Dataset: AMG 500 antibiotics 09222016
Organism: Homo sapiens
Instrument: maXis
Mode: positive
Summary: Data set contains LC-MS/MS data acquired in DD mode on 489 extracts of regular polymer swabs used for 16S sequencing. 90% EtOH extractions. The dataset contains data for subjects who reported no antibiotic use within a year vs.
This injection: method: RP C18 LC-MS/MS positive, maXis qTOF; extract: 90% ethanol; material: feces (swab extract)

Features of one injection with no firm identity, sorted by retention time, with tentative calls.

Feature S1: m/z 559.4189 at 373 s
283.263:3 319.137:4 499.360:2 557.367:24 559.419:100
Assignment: Best ion formula, uncertain: C29H60NaO8+. Another ion of the same compound would help confirm this.

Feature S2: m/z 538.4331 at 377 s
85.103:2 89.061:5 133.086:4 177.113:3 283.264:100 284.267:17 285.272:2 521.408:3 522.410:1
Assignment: [M+NH4]+ of C28H56O8; probably CCCCCCCCCCCCCCCC(=O)OCCOCCOCCOCCOCCOCCO or a near isomer. Likely class: Fatty Acyls. (p = 0.72).
Possible structures for C28H56O8 [M+NH4]+ (probability): CCCCCCCCCCCCCCCC(=O)OCCOCCOCCOCCOCCOCCO: 72%; something else: 28%
Peaks: 283.264 = C18H35O2+

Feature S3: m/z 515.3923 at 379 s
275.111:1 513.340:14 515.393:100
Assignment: The ion is C27H56NaO7+. Another ion of the same compound would help confirm this.

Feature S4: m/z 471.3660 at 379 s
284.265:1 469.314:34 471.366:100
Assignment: The ion is C25H52NaO6+. Another ion of the same compound would help confirm this.

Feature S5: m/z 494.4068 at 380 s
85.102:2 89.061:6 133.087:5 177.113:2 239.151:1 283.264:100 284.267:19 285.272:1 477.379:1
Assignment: The ion is C26H56NO7+. Some main peaks are unassigned, so the spectrum may be mixed.

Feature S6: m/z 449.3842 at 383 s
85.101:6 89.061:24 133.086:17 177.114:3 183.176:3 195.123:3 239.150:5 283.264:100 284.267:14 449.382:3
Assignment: The ion is C25H53O6+. This scan alone may not settle the call. Some main peaks are unassigned, so the spectrum may be mixed.

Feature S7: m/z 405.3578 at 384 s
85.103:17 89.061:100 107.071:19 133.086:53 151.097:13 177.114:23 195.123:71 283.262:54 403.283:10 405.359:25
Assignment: Best ion formula, uncertain: C23H49O5+. This scan alone may not settle the call.

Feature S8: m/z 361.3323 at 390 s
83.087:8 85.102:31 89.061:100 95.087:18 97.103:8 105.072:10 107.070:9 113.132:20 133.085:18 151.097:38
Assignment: The ion is C21H45O4+. This scan alone may not settle the call.

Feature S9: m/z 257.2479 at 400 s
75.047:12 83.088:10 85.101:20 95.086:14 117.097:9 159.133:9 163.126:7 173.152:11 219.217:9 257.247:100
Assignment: C16H33O2+; most likely C16H32O2 as [M+H]+. No structure assigned.

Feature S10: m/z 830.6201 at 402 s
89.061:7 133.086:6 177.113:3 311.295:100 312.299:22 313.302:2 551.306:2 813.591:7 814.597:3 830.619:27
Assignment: Tentatively CCCCCCCCCCCCCCCCCC(=O)OCCOCCOCCOCCOCCOCCOCCOCCOCCOCCOCCOCCO or a related isomer (C42H84O14, [M+NH4]+). Likely class: Fatty Acyls. (p = 0.50).
Possible structures for C42H84O14 [M+NH4]+ (probability): CCCCCCCCCCCCCCCCCC(=O)OCCOCCOCCOCCOCCOCCOCCOCCOCCOCCOCCOCCO: 50%; something else: 50%
Peaks: 830.619 = precursor; 813.591 = C42H85O14+ (NH3 lost); 311.295 = C20H39O2+; 133.086 = C6H13O3+

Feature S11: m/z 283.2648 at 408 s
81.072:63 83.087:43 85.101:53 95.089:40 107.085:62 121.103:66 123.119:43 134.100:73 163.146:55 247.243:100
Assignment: Best ion formula, uncertain: C18H35O2+. Some main peaks are unassigned, so the spectrum may be mixed.

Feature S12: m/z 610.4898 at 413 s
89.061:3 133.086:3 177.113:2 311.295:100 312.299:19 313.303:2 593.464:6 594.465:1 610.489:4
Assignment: Tentatively CCCCCCCCCCCCCCCCCC(=O)OCCOCCOCCOCCOCCOCCOCCO or a related isomer (C32H64O9, [M+NH4]+). Likely class: Fatty Acyls. (p = 0.58).
Possible structures for C32H64O9 [M+NH4]+ (probability): CCCCCCCCCCCCCCCCCC(=O)OCCOCCOCCOCCOCCOCCOCCO: 58%; something else: 42%
Peaks: 610.489 = precursor; 593.464 = C32H65O9+ (NH3 lost); 311.295 = C20H39O2+

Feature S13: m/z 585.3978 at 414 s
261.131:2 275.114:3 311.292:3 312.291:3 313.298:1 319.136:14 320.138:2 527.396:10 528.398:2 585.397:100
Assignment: Tentatively CCCCCCCCCCCCCCCCCC(=O)OCCOCCOCCOCCOCCOCC(=O)O or a related isomer (C30H58O9, [M+Na]+). Likely class: Carboxylic acids and derivatives. (p = 0.70).
Possible structures for C30H58O9 [M+Na]+ (probability): CCCCCCCCCCCCCCCCCC(=O)OCCOCCOCCOCCOCCOCC(=O)O: 70%; something else: 30%
Peaks: 585.397 = precursor; 527.396 = C30H55O7+ (H3NaO2 lost); 275.114 = C12H19O7+; 261.131 = C10H22NaO6+

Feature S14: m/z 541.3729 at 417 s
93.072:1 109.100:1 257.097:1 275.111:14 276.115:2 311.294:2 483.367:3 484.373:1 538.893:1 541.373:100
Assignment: [M+Na]+ of C28H54O8; probably CCCCCCCCCCCCCCCCCC(=O)OCCOCCOCCOCCOCC(=O)O or a near isomer. Likely class: Carboxylic acids and derivatives. (p = 0.73).
Possible structures for C28H54O8 [M+Na]+ (probability): CCCCCCCCCCCCCCCCCC(=O)OCCOCCOCCOCCOCC(=O)O: 73%; something else: 27%
Peaks: 541.373 = precursor; 311.294 = C20H39O2+

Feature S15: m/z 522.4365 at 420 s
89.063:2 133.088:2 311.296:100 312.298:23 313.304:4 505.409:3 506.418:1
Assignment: The ion is C28H60NO7+. Some main peaks are unassigned, so the spectrum may be mixed.

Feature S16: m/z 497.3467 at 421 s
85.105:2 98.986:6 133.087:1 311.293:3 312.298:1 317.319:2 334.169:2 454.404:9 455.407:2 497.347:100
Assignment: By mass alone: 133.087 C6H13O3+. No formula scored well. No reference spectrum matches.

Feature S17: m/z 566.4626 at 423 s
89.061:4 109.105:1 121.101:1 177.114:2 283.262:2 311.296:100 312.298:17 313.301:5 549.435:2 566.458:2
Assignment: [M+NH4]+ of C30H60O8; probably CCCCCCCCCCCCCCCCCC(=O)OCCOCCOCCOCCOCCOCCO or a near isomer. Likely class: Fatty Acyls. (p = 0.71).
Possible structures for C30H60O8 [M+NH4]+ (probability): CCCCCCCCCCCCCCCCCC(=O)OCCOCCOCCOCCOCCOCCO: 71%; something else: 29%
Peaks: 566.458 = precursor; 311.296 = C20H39O2+

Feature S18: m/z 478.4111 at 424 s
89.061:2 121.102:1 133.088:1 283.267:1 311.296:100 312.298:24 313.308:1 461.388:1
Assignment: The ion is C26H56NO6+. Some main peaks are unassigned, so the spectrum may be mixed.

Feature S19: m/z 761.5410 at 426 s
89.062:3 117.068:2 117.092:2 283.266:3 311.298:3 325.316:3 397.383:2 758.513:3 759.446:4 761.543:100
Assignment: Best ion formula, uncertain: C40H78N2O9P+. This scan alone may not settle the call.

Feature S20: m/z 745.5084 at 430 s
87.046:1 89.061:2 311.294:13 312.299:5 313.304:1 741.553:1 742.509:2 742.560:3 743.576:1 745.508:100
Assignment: Tentatively CCCCCCCCCCCCCCCCCC(=O)OCCOCCOCCOCCOCCOCCOCCOCCOCCOC(C)=O or a related isomer (C38H74O12, [M+Na]+). (p = 0.61).
Possible structures for C38H74O12 [M+Na]+ (probability): CCCCCCCCCCCCCCCCCC(=O)OCCOCCOCCOCCOCCOCCOCCOCCOCCOC(C)=O: 61%; CCCCCCCCCCCCCCCCCC(=O)OCCOCCOCCOCCOCCOCCOCCOCCOCCC(=O)OC: 3%; something else: 36%
Peaks: 745.508 = precursor; 311.294 = C20H39O2+; 89.061 = C4H9O2+

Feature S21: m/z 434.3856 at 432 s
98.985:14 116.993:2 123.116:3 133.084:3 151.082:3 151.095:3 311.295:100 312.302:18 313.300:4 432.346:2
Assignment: The ion is C24H52NO5+. Some main peaks are unassigned, so the spectrum may be mixed.

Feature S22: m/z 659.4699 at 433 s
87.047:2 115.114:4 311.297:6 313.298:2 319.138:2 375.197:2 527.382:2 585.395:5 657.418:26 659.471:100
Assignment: Best ion formula, uncertain: C34H68NaO10+. This scan alone may not settle the call.

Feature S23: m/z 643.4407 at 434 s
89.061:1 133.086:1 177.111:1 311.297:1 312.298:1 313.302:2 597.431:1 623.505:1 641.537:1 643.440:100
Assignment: Best ion formula, uncertain: C33H64NaO10+. Another ion of the same compound would help confirm this.

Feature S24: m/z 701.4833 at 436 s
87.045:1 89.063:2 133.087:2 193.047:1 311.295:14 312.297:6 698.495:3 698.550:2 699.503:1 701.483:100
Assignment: [M+Na]+ of C36H70O11; probably CCCCCCCCCCCCCCCCCC(=O)OCCOCCOCCOCCOCCOCCOCCOCCOC(C)=O or a near isomer.

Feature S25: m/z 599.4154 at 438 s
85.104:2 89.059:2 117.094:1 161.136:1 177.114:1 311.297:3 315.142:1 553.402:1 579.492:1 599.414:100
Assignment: Best ion formula, uncertain: C33H59O9+. This scan alone may not settle the call.

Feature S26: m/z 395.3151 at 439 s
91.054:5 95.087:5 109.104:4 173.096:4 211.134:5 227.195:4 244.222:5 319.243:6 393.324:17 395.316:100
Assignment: By mass alone: 91.054 C7H7+. No formula scored well. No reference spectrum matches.

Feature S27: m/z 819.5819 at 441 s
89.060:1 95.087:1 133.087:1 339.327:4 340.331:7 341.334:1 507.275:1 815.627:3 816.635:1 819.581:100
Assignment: Best ion formula, uncertain: C42H84NaO13+. Another ion of the same compound would help confirm this.

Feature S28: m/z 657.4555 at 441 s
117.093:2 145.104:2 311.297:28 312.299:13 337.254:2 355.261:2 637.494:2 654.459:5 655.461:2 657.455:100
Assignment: The ion is C34H66NaO10+. This scan alone may not settle the call.

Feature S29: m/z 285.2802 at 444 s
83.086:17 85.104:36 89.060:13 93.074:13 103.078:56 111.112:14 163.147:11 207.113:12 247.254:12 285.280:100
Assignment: Best ion formula, uncertain: C18H37O2+. Some main peaks are unassigned, so the spectrum may be mixed.

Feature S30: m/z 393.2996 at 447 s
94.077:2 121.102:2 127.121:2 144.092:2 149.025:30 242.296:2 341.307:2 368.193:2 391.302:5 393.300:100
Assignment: Best ion formula, uncertain: C22H42NaO4+. This scan alone may not settle the call.

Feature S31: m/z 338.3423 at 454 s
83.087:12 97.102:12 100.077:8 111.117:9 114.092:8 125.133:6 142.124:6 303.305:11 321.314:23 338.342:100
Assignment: Tentatively the lipid FA 22:1 amide (C22H43NO, [M+H]+). (p = 0.50).
Peaks: 338.342 = precursor; 321.314 = C22H41O+ (NH3 lost); 303.305 = C22H39+ (H2O + NH3 lost); 125.133 = C9H17+; 114.092 = C6H12NO+; 111.117 = C8H15+; 97.102 = C7H13+

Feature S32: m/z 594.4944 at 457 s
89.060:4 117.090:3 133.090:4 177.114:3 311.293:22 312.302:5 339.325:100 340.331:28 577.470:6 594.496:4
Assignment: C32H68NO8+; most likely C32H64O8 as [M+NH4]+. No structure assigned. Some main peaks are unassigned, so the spectrum may be mixed.

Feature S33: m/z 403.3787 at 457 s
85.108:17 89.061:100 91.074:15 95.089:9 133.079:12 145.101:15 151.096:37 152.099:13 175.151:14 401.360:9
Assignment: Best ion formula, uncertain: C24H51O4+. This scan alone may not settle the call. Some main peaks are unassigned, so the spectrum may be mixed.

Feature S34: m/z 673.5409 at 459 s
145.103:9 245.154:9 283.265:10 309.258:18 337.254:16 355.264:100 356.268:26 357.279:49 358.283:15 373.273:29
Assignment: [M+H]+ of C42H72O6; probably CCCCCCCCC=CCCCCCCCC(=O)OC1CCC2(C)C(C1)CC(O)C1C2CC(O)C2(C)C(C(C)CCC(=O)O)CCC12 or a near isomer. Likely class: Steroids and steroid derivatives. (p = 0.78).
Possible structures for C42H72O6 [M+H]+ (probability): CCCCCCCCC=CCCCCCCCC(=O)OC1CCC2(C)C(C1)CC(O)C1C2CC(O)C2(C)C(C(C)CCC(=O)O)CCC12: 8%; CCCCCCC(O)CC=CCCCCCCCC(=O)OC1CCC2(C)C(CCC3C2CC(O)C2(C)C(C(C)CCC(=O)O)CCC32)C1 (in silico): 3%; something else: 89%
Peaks: 373.273 = C24H37O3+; 357.279 = C24H37O2+; 355.264 = C24H35O2+; 337.254 = C24H33O+; 309.258 = C23H33+; 245.154 = C16H21O2+
